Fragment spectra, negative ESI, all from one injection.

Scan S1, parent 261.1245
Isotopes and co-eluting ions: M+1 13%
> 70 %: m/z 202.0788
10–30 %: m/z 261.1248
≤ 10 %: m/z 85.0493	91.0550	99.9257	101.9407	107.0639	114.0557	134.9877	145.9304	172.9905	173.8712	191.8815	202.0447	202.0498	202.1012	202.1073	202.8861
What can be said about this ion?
Not annotated. Elutes at 12.4 min. Energy setting: 25.

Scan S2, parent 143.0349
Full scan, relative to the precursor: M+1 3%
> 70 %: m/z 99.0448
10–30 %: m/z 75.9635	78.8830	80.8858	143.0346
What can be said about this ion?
Likely formula C6H8O4 ([M-H]-, ion C6H7O4-). Elutes at 12.5 min. Energy setting: 25.
Fragment ions: 99.0448 C5H7O2- (loss of CO2) | 143.0346 C6H7O4- precursor
Ranked candidates for C6H8O4 [M-H]-: Lactide, CC1OC(=O)C(C)OC1=O: 28% | 1,1-Cyclobutanedicarboxylic acid, O=C(O)C1(C(=O)O)CCC1: 7% | Dihydromuconic acid, O=C(O)CC=CCC(=O)O: 5% | other: 60%

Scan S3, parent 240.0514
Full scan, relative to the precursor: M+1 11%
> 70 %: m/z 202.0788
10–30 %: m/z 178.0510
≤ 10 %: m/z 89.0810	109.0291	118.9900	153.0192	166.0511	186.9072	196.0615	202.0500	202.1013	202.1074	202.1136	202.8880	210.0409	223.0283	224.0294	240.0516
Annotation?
The ion is C10H10NO6-. Much of the strong signal is not assigned to this ion. Elutes at 12.5 min. Energy setting: 25.

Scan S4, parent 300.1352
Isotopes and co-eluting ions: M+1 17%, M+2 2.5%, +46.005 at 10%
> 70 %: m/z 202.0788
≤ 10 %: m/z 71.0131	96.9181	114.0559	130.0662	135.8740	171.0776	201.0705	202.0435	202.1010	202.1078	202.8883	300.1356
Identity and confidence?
Formula candidates: C16H18N3O3- 0.58. The first would be C16H19N3O3 as [M-H]-. Assuming C16H18N3O3-: peaks explained: 171.0776 C7H11N2O3-, 114.0559 C5H8NO2-. Elutes at 12.5 min. Energy setting: 25.

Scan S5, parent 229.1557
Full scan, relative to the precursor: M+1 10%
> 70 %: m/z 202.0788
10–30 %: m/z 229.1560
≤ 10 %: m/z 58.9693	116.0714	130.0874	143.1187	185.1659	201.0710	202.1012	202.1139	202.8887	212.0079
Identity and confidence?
No confident match or formula. Elutes at 12.6 min. Energy setting: 25.

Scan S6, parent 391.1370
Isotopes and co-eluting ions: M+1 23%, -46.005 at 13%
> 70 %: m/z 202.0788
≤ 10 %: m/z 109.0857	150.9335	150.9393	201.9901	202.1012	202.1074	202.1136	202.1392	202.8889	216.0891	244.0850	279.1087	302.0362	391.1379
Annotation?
Unknown. Elutes at 12.6 min. Energy setting: 25.

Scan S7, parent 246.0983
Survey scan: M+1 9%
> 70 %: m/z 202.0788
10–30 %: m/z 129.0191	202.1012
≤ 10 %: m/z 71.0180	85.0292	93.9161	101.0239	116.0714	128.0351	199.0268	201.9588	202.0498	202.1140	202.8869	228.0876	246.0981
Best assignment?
Unknown. Elutes at 12.7 min. Energy setting: 25.

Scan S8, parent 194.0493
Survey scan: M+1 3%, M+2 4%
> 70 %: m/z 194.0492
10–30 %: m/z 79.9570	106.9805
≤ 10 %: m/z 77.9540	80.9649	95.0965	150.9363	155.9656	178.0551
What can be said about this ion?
Ion formula probably C6H12NO4S-. This spectrum alone may not be enough to confirm it. Elutes at 12.7 min. Energy setting: 25.
Fragment ions: 80.9649 HO3S- (loss of C6H11NO) | 106.9805 C2H3O3S- (loss of C4H9NO) | 194.0492 C6H12NO4S- precursor
Ranked candidates for C6H13NO4S [M-H]-: MES, O=S(=O)(O)CCN1CCOCC1: 23% | other: 77%

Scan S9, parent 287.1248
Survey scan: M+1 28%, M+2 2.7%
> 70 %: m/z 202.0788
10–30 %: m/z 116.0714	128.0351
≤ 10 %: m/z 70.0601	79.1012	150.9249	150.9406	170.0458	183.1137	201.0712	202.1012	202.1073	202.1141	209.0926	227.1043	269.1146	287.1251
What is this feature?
No annotation. Elutes at 12.8 min. Energy setting: 25.

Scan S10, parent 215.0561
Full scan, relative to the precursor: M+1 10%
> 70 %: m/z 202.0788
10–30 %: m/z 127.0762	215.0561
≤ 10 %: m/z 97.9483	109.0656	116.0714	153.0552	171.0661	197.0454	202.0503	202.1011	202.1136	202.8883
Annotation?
Likely formula C9H12O6 ([M-H]-, ion C9H11O6-). Much of the strong signal is not assigned to this ion. Elutes at 12.8 min. Energy setting: 25.

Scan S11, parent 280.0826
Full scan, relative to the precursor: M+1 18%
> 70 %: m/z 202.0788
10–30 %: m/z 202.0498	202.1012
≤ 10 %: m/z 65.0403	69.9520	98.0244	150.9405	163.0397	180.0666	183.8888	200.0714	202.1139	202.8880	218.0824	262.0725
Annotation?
The ion is C13H14NO6-. Much of the strong signal is not assigned to this ion. Elutes at 12.8 min. Energy setting: 25.

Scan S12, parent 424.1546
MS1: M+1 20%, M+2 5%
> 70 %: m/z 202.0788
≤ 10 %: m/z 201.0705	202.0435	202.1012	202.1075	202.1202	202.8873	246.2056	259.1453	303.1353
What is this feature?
Formula candidates: C19H26N3O6S- 0.89. The first would be C19H27N3O6S as [M-H]-. Assuming C19H26N3O6S-: fragments: 259.1453 C15H19N2O2-, 202.0435 C10H8N3S-. Elutes at 12.8 min. Energy setting: 25.

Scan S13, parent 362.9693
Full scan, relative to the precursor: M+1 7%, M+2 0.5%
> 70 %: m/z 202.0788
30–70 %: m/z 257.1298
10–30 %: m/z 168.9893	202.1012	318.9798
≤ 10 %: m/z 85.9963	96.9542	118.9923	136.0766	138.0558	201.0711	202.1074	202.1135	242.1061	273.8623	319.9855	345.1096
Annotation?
Neutral losses: CO2 to 318.9798. Elutes at 12.9 min. Energy setting: 25.

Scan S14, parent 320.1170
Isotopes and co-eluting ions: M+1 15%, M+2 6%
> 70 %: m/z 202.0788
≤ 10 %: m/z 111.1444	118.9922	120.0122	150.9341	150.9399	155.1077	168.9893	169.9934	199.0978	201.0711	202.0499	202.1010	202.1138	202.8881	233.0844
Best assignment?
Formula candidates: C15H19N3O3P- 0.28. Elutes at 12.9 min. Energy setting: 25.

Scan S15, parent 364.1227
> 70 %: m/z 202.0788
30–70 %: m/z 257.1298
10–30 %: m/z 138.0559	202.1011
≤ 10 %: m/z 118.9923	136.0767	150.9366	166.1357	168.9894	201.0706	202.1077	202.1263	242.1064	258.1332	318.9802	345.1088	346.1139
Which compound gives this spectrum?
Formula candidates: C17H20FN3O3P- 0.43. The spectrum may be mixed. Elutes at 13.0 min. Energy setting: 25.

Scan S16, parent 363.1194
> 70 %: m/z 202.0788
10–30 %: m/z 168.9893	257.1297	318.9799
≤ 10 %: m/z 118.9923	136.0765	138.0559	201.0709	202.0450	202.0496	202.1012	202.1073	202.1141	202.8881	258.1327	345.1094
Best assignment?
Formula candidates: C18H20FN2O3S- 0.34. The spectrum may be mixed. Elutes at 13.1 min. Energy setting: 25.

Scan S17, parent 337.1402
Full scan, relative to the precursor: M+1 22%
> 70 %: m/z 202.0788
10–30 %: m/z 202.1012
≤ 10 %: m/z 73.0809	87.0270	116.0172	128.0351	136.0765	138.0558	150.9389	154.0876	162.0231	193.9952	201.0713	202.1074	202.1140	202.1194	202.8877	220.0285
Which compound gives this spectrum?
Unknown. Elutes at 13.1 min. Energy setting: 25.

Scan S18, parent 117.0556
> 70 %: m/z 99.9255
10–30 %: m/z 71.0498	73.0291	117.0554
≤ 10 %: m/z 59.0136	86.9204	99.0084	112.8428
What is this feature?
Ion formula probably C5H9O3-. This spectrum alone may not be enough to confirm it. The spectrum may be mixed. Elutes at 13.1 min. Energy setting: 25.

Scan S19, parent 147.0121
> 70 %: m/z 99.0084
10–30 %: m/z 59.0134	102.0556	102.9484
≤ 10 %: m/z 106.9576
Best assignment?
Tentatively 2-Oxo-4-methylthiobutanoic acid, CSCCC(=O)C(=O)O or a related isomer (C5H8O3S, [M-H]-). The spectrum may be mixed. Elutes at 13.1 min. Energy setting: 25.
Fragment ions: 59.0134 C2H3O2- (loss of C3H4OS) | 99.0084 C4H3O3- (loss of CH4S)
Ranked candidates for C5H8O3S [M-H]-: 2-Oxo-4-methylthiobutanoic acid, CSCCC(=O)C(=O)O: 48% | (4-methylsulfanyl-2-oxobutylidene)-oxidooxidanium, CSCCC(=O)C=[O+][O-]: 3% | other: 49%

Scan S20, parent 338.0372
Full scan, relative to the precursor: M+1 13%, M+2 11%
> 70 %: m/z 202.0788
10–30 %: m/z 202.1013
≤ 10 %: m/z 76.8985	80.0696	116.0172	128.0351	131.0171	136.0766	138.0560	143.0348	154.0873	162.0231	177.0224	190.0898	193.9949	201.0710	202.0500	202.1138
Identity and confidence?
Formula candidates: C13H13N3O4PS- 0.15. Elutes at 13.1 min. Energy setting: 25.

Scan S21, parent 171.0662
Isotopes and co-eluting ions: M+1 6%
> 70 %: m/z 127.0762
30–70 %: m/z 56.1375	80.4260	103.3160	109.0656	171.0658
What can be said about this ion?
Likely formula C8H12O4 ([M-H]-, ion C8H11O4-). Elutes at 13.5 min. Energy setting: 25.
Fragment ions: 109.0656 C7H9O- (loss of CH2O3) | 127.0762 C7H11O2- (loss of CO2) | 171.0658 C8H11O4- precursor

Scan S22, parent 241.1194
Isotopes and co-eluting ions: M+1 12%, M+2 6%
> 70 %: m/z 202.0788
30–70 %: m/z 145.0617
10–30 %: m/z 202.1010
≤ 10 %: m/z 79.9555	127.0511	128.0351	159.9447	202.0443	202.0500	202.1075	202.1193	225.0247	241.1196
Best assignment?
No annotation. Elutes at 13.6 min. Energy setting: 25.

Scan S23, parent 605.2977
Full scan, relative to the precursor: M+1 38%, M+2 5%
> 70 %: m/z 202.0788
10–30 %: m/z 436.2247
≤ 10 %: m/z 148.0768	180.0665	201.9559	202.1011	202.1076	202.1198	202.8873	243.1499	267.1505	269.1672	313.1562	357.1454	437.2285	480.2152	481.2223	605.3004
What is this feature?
Not annotated. Elutes at 13.7 min. Energy setting: 25.

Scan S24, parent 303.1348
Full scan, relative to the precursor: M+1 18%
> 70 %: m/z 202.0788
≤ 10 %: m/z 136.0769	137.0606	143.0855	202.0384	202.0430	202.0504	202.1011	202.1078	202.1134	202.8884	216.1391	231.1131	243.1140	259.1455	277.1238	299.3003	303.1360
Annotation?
Formula candidates: C16H19N2O4- 0.75. The first would be C16H20N2O4 as [M-H]-. Assuming C16H19N2O4-: fragments: 259.1455 C15H19N2O2-, 202.0504 C11H8NO3-, 137.0606 C8H9O2-. Elutes at 13.8 min. Energy setting: 25.

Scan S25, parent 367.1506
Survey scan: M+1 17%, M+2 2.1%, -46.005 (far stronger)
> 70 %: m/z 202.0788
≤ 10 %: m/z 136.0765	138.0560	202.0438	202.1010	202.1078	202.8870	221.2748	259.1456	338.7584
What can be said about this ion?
Formula candidates: C17H23N2O7- 0.47. Elutes at 13.8 min. Energy setting: 25.

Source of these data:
Organism or sample type: Homo sapiens
Acquired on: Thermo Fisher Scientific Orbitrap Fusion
Clinical group: maternal vitamin D sufficient (25-D >45 ng/mL)
Material: infant stool
Extract: methanol
Run details: sample source: Infant Stool MS Ionization; chromatography: Reversed phase; Phenomenex Luna C18 (100 mm x 1 mm, 3-micron, 100 angstrom Pore)
Project: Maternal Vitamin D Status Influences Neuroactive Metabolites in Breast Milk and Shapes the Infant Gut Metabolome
